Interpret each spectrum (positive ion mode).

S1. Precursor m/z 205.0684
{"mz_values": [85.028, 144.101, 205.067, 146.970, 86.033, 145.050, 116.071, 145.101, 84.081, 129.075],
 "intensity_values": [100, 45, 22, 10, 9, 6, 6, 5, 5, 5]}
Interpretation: Likely Mannitol, OCC(O)C(O)C(O)C(O)CO or a close isomer (C6H14O6, [M+Na]+). Class: Organooxygen compounds. Confidence 0.85. Retention 17 s.
Fragment ions: m/z 85.028 C4H5O2+; m/z 145.050 C6H9O4+; m/z 205.067 precursor
Chance of each structure for C6H14O6 [M+Na]+: Mannitol, OCC(O)C(O)C(O)C(O)CO 0.85; other 0.15

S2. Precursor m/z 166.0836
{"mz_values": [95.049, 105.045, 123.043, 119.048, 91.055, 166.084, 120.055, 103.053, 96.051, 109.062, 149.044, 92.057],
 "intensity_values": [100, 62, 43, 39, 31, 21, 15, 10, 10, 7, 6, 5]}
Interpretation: Low-mass fragments fit 120.055 C6H6N3+, 105.045 C6H5N2+, 91.055 C7H7+. Possible markers: 91.055 (benzyl or tropylium). No formula scored well. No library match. Retention 21 s.

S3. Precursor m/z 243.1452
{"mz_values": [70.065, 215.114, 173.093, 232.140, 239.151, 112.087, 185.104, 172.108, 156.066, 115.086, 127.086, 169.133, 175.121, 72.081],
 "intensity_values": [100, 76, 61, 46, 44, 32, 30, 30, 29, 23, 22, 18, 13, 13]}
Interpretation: Precursor loses C2H4 to 215.114. Low-mass fragments fit 156.066 C7H10NO3+, 115.086 C5H11N2O+, 72.081 C4H10N+, 70.065 C4H8N+. Possible markers: 70.065 (proline immonium). No formula scored well. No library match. Retention 21 s.

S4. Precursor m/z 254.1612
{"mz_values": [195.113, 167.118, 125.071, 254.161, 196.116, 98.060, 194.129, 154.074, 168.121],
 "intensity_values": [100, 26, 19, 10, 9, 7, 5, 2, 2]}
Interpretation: [M+H]+ of C11H19N5O2; a weak lead is Verpacamide A, NC(N)=NCCCC1NC(=O)C2CCCN2C1=O or something close to it. Class: Carboxylic acids and derivatives. Confidence 0.68. Retention 24 s.
Fragment ions: m/z 98.060 C5H8NO+; m/z 125.071 C6H9N2O+; m/z 167.118 C9H15N2O+; m/z 194.129 C10H16N3O+; m/z 195.113 C10H15N2O2+; m/z 254.161 precursor
Chance of each structure for C11H19N5O2 [M+H]+: Verpacamide A, NC(N)=NCCCC1NC(=O)C2CCCN2C1=O 0.68; other 0.32

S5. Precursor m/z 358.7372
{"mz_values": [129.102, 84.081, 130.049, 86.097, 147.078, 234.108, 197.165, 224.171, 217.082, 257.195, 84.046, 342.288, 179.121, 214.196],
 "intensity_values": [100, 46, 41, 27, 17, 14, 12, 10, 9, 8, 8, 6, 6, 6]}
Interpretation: Low-mass fragments fit 130.049 C5H8NO3+, 86.097 C5H12N+, 84.081 C5H10N+. Possible markers: 86.097 (leucine or isoleucine immonium), 84.081 (lysine or pipecolate immonium). No formula scored well. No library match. Retention 25 s.

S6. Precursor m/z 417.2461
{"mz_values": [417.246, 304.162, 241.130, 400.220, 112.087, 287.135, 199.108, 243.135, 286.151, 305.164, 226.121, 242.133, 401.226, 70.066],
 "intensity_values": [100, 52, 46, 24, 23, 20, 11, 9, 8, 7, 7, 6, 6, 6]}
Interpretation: [M+H]+ of C17H32N6O6; a weak lead is Arg-Glu-Ile, CCC(C)C(NC(=O)C(CCC(=O)O)NC(=O)C(N)CCCN=C(N)N)C(=O)O or something close to it. Class: Polypeptides. Confidence 0.51. Retention 29 s.
Fragment ions: m/z 112.087 C5H10N3+; m/z 199.108 C9H15N2O3+; m/z 286.151 C11H20N5O4+; m/z 287.135 C11H19N4O5+; m/z 304.162 C11H22N5O5+; m/z 400.220 C17H30N5O6+; m/z 417.246 precursor
Chance of each structure for C17H32N6O6 [M+H]+: Arg-Glu-Ile, CCC(C)C(NC(=O)C(CCC(=O)O)NC(=O)C(N)CCCN=C(N)N)C(=O)O 0.16; Arg-Glu-Leu, CC(C)CC(NC(=O)C(CCC(=O)O)NC(=O)C(N)CCCN=C(N)N)C(=O)O 0.10; other 0.74

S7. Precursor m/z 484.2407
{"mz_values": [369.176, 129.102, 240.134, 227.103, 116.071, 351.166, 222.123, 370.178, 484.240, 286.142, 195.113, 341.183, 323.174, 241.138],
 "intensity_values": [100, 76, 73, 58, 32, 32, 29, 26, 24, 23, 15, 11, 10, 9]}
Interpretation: Ion C21H34N5O8+, likely [M+H]+ of C21H33N5O8; structure open. Confidence 0.84. Retention 33 s.
Fragment ions: m/z 116.071 C5H10NO2+; m/z 129.102 C6H13N2O+; m/z 195.113 C10H15N2O2+; m/z 222.123 C11H16N3O2+; m/z 227.103 C10H15N2O4+; m/z 240.134 C11H18N3O3+; m/z 286.142 C17H20NO3+; m/z 323.174 C20H23N2O2+; m/z 351.166 C16H23N4O5+; m/z 369.176 C16H25N4O6+; m/z 484.240 precursor
Chance of each structure: NCCCCC(NC(=O)C1CCC(=O)N1)C(=O)NC(CCC(=O)O)C(=O)N1CCCC1C(=O)O as [M+H]+ (in silico) 0.07; NCCCCC(NC(=O)C(N)CCC(=O)O)C(=O)NC(CCC(=O)O)C(=O)N1CCCC1C(=O)O as [M+H-H2O]+ (in silico) 0.05; other 0.88

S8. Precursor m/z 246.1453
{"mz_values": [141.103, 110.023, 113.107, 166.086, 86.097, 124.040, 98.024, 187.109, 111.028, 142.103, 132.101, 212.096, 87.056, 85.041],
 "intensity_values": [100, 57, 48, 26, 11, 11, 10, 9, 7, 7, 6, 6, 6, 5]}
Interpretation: [M+H]+ of C10H19N3O4; a weak lead is Asn-Leu, CC(C)CC(NC(=O)C(N)CC(N)=O)C(=O)O or something close to it. Class: Carboxylic acids and derivatives. Confidence 0.64. Retention 37 s.
Fragment ions: m/z 86.097 C5H12N+; m/z 87.056 C3H7N2O+; m/z 98.024 C4H4NO2+; m/z 110.023 C5H4NO2+; m/z 113.107 C6H13N2+; m/z 124.040 C6H6NO2+; m/z 141.103 C7H13N2O+; m/z 166.086 C9H12NO2+
Chance of each structure for C10H19N3O4 [M+H]+: Asn-Leu, CC(C)CC(NC(=O)C(N)CC(N)=O)C(=O)O 0.64; Asparaginyl-Isoleucine, CCC(C)C(NC(=O)C(N)CC(N)=O)C(=O)O 0.04; other 0.32

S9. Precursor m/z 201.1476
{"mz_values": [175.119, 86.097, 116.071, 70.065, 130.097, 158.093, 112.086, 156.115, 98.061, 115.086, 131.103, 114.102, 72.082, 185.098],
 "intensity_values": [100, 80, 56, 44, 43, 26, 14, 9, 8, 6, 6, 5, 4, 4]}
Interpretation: Low-mass fragments fit 130.097 C5H12N3O+. No formula scored well. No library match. Retention 44 s.

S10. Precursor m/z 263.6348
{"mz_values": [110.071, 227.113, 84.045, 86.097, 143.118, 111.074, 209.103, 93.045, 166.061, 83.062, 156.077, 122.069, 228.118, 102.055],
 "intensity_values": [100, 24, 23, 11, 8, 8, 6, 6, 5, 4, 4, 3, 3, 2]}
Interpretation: No formula scored well. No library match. Retention 48 s.

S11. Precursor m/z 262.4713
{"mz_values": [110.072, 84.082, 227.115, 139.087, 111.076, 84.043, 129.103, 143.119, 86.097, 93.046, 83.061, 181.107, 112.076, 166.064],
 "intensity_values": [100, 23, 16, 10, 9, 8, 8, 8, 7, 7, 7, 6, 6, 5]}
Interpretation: No formula scored well. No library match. Retention 59 s.

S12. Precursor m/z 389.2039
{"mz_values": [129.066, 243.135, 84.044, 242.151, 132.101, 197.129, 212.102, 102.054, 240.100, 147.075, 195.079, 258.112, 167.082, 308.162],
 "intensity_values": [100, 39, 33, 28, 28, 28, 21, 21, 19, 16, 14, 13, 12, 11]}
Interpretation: [M+H]+ of C16H28N4O7; a weak lead is Glu-Gln-Leu, CC(C)CC(NC(=O)C(CCC(N)=O)NC(=O)C(N)CCC(=O)O)C(=O)O or something close to it. Class: Carboxylic acids and derivatives. Confidence 0.51. Retention 62 s.
Fragment ions: m/z 84.044 C4H6NO+; m/z 102.054 C4H8NO2+; m/z 129.066 C5H9N2O2+; m/z 132.101 C6H14NO2+; m/z 147.075 C5H11N2O3+; m/z 167.082 C8H11N2O2+; m/z 197.129 C10H17N2O2+; m/z 212.102 C9H14N3O3+; m/z 243.135 C11H19N2O4+; m/z 258.112 C15H16NO3+; m/z 308.162 C15H22N3O4+
Chance of each structure for C16H28N4O7 [M+H]+: Glu-Gln-Leu, CC(C)CC(NC(=O)C(CCC(N)=O)NC(=O)C(N)CCC(=O)O)C(=O)O 0.24; Glu-Gln-Ile, CCC(C)C(NC(=O)C(CCC(N)=O)NC(=O)C(N)CCC(=O)O)C(=O)O 0.06; Gln-Glu-Leu, CC(C)CC(NC(=O)C(CCC(=O)O)NC(=O)C(N)CCC(N)=O)C(=O)O 0.03; other 0.67

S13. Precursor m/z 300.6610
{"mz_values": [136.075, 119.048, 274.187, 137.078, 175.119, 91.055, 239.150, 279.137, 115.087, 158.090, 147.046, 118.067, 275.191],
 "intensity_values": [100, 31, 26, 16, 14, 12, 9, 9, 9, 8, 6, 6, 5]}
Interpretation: Low-mass fragments fit 91.055 C7H7+. No formula scored well. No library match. Retention 96 s.

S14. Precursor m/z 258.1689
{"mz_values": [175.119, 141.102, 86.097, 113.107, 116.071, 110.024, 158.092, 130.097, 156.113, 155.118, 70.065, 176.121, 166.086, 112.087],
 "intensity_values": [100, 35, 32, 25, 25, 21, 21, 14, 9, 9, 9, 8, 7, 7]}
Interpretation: Tentative composition C13H24NO4+. The call may need more than this one scan. Confidence 0.66. Retention 123 s.
Fragment ions: m/z 70.065 C4H8N+; m/z 86.097 C5H12N+; m/z 110.024 C5H4NO2+; m/z 116.071 C5H10NO2+
Chance of each structure for C13H23NO4 [M+H]+: 4-oxo-4-(2,2,6,6-tetramethylpiperidin-4-yl)oxybutanoic acid, CC1(C)CC(OC(=O)CCC(=O)O)CC(C)(C)N1 0.26; other 0.74

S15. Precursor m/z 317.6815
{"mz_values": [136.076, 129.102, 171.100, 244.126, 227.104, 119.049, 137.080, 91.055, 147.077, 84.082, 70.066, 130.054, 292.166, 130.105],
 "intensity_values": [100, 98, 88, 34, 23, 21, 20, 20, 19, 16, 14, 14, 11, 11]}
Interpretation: Low-mass fragments fit 91.055 C7H7+, 70.066 C4H8N+. Possible markers: 91.055 (benzyl or tropylium). No formula scored well. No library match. Retention 127 s.

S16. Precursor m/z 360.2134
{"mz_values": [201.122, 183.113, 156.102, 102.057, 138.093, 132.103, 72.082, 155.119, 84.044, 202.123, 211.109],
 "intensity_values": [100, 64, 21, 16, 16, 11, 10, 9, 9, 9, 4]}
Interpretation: [M+H]+ of C16H29N3O6; a weak lead is Glu-Val-Leu, CC(C)CC(NC(=O)C(NC(=O)C(N)CCC(=O)O)C(C)C)C(=O)O or something close to it. Confidence 0.52. Retention 159 s.
Fragment ions: m/z 84.044 C4H6NO+; m/z 156.102 C8H14NO2+; m/z 183.113 C9H15N2O2+; m/z 201.122 C9H17N2O3+
Chance of each structure for C16H29N3O6 [M+H]+: Glu-Val-Leu, CC(C)CC(NC(=O)C(NC(=O)C(N)CCC(=O)O)C(C)C)C(=O)O 0.32; Glu-Val-Ile, CCC(C)C(NC(=O)C(NC(=O)C(N)CCC(=O)O)C(C)C)C(=O)O 0.11; other 0.57

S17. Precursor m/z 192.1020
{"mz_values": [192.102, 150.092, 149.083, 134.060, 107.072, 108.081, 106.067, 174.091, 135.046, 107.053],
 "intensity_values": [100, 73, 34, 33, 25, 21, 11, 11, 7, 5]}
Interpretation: Ion formula C11H14NO2+; adduct and structure open. Class: Pyridines and derivatives. Confidence 1.00. Retention 165 s.
Fragment ions: m/z 107.072 C7H9N+•; m/z 108.081 C7H10N+; m/z 134.060 C8H8NO+; m/z 149.083 C9H11NO+•; m/z 174.091 C11H12NO+; m/z 192.102 precursor

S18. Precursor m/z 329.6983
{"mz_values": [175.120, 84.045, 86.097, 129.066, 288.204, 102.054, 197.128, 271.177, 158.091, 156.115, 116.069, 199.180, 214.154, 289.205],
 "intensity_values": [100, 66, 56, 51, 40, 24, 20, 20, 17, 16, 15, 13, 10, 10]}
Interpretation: Low-mass fragments fit 102.054 C4H8NO2+, 86.097 C5H12N+, 84.045 C4H6NO+. Possible markers: 86.097 (leucine or isoleucine immonium), 84.045 (glutamate or glutamine fragment). No formula scored well. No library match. Retention 172 s.

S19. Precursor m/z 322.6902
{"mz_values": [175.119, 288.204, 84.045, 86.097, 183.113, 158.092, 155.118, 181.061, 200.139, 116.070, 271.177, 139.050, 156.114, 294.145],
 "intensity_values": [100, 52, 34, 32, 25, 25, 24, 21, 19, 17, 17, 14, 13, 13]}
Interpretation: Low-mass fragments fit 116.070 C5H10NO2+, 86.097 C5H12N+, 84.045 C4H6NO+. Possible markers: 86.097 (leucine or isoleucine immonium), 84.045 (glutamate or glutamine fragment). No formula scored well. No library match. Retention 175 s.

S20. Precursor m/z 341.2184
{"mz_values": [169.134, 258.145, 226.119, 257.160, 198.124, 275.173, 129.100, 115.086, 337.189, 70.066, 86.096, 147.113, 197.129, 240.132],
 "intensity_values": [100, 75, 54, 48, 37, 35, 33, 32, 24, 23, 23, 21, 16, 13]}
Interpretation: Ion C16H29N4O4+, likely [M+H]+ of C16H28N4O4; structure open. Confidence 0.83. Retention 177 s.
Fragment ions: m/z 70.066 C4H8N+; m/z 86.096 C5H12N+; m/z 115.086 C5H11N2O+; m/z 147.113 C6H15N2O2+; m/z 169.134 C9H17N2O+; m/z 197.129 C10H17N2O2+; m/z 198.124 C9H16N3O2+; m/z 226.119 C10H16N3O3+; m/z 257.160 C11H21N4O3+; m/z 258.145 C11H20N3O4+

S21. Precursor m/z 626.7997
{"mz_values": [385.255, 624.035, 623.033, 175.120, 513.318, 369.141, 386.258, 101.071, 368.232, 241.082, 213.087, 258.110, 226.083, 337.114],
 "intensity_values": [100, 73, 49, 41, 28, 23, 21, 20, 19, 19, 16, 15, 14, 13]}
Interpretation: Low-mass fragments fit 101.071 C4H9N2O+. No formula scored well. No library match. Retention 178 s.

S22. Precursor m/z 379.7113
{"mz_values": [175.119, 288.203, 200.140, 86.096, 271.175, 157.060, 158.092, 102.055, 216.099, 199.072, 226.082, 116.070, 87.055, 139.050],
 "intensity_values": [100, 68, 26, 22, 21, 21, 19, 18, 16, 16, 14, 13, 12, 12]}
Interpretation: Low-mass fragments fit 158.092 C6H12N3O2+, 157.060 C6H9N2O3+, 116.070 C5H10NO2+, 102.055 C4H8NO2+, 87.055 C3H7N2O+, 86.096 C5H12N+. Possible markers: 86.096 (leucine or isoleucine immonium). No formula scored well. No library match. Retention 182 s.

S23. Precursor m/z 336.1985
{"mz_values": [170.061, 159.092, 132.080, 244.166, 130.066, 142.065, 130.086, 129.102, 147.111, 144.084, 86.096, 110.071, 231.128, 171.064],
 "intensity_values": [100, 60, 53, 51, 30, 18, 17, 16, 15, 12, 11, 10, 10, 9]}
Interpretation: Low-mass fragments fit 132.080 C9H10N+, 130.086 C6H12NO2+, 86.096 C5H12N+. No formula scored well. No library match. Retention 184 s.

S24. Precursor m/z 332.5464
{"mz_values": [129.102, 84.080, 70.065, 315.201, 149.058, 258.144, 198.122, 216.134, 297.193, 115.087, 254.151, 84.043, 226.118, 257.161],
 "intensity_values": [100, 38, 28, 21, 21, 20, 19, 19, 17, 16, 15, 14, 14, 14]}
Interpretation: Low-mass fragments fit 115.087 C5H11N2O+, 84.080 C5H10N+, 84.043 C4H6NO+, 70.065 C4H8N+. Possible markers: 84.080 (lysine or pipecolate immonium), 70.065 (proline immonium). No formula scored well. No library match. Retention 188 s.

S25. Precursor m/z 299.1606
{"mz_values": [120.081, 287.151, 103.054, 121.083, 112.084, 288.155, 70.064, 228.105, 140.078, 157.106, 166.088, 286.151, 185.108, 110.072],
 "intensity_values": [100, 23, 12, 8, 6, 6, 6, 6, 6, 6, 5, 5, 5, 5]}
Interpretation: Low-mass fragments fit 120.081 C8H10N+, 103.054 C8H7+. Possible markers: 120.081 (phenylalanine immonium). Ranked ion formulas (unconfirmed): C14H23N2O5+ (score 0.14, explains 46%). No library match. Retention 188 s.

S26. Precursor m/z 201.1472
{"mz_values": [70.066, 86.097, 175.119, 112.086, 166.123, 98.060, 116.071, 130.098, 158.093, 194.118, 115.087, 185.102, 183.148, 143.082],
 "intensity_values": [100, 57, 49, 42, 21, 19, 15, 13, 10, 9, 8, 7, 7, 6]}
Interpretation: Low-mass fragments fit 112.086 C5H10N3+. No formula scored well. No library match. Retention 190 s.

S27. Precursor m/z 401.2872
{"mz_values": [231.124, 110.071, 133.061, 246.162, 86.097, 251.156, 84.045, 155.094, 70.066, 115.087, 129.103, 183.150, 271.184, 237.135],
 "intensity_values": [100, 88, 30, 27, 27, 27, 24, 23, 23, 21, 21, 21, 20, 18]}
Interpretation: Ion formula C18H37N6O4+; adduct and structure open. A better scan would help confirm this. Confidence 0.96. Retention 192 s.
Fragment ions: m/z 70.066 C4H8N+; m/z 84.045 C4H6NO+; m/z 86.097 C5H12N+; m/z 110.071 C5H8N3+; m/z 115.087 C5H11N2O+; m/z 129.103 C6H13N2O+; m/z 133.061 C4H9N2O3+; m/z 237.135 C13H19NO3+•

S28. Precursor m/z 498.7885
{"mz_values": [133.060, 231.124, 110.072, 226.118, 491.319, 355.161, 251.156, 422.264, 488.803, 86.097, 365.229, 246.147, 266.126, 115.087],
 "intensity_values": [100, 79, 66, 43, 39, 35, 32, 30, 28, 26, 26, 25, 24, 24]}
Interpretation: Low-mass fragments fit 115.087 C5H11N2O+, 86.097 C5H12N+. Possible markers: 86.097 (leucine or isoleucine immonium). No formula scored well. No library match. Retention 193 s.

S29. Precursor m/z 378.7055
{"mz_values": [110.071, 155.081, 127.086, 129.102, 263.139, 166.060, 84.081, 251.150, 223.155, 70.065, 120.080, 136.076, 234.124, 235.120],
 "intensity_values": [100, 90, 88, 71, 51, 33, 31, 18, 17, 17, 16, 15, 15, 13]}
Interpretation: Low-mass fragments fit 136.076 C8H10NO+, 120.080 C8H10N+, 84.081 C5H10N+, 70.065 C4H8N+. Possible markers: 120.080 (phenylalanine immonium), 84.081 (lysine or pipecolate immonium), 70.065 (proline immonium). No formula scored well. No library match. Retention 194 s.

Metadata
Source given for the study: food metagenome
Mass spectrometer: maXis
Preparation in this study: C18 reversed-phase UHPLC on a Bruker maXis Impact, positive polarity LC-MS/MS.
Material: cheese, brie
Method: maXis Impact C18 RP-UHPLC positive mode
Setting: food
Study: GFOP CMI workshop test data
